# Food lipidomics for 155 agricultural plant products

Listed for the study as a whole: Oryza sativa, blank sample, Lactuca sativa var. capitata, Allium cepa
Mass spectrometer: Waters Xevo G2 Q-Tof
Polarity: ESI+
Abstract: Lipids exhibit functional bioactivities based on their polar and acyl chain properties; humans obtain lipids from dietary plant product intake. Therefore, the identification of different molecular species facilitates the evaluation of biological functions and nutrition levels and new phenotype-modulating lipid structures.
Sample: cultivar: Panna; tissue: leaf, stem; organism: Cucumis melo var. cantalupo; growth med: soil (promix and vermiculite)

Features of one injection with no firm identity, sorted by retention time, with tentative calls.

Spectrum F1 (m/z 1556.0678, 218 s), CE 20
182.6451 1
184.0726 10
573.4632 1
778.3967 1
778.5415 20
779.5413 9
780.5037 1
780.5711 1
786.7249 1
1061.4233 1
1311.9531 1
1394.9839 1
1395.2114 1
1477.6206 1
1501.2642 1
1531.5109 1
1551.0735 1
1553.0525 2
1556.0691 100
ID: The ion is C88H153N2O16P2+. Another ion of the same compound would help confirm this.

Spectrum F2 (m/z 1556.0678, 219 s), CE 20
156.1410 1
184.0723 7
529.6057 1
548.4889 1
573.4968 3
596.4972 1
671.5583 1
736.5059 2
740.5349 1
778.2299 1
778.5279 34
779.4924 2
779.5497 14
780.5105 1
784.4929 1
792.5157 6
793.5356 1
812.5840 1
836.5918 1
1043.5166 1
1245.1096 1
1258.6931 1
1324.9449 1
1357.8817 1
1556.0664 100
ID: The ion is C88H153N2O16P2+. Another ion of the same compound would help confirm this.

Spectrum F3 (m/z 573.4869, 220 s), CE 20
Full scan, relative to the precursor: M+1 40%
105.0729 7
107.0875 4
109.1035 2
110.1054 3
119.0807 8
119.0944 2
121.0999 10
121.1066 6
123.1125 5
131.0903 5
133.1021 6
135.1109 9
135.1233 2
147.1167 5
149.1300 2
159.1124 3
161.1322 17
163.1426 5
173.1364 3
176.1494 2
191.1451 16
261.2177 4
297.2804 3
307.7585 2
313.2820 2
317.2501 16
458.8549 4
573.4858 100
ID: Tentative composition C37H65O4+.
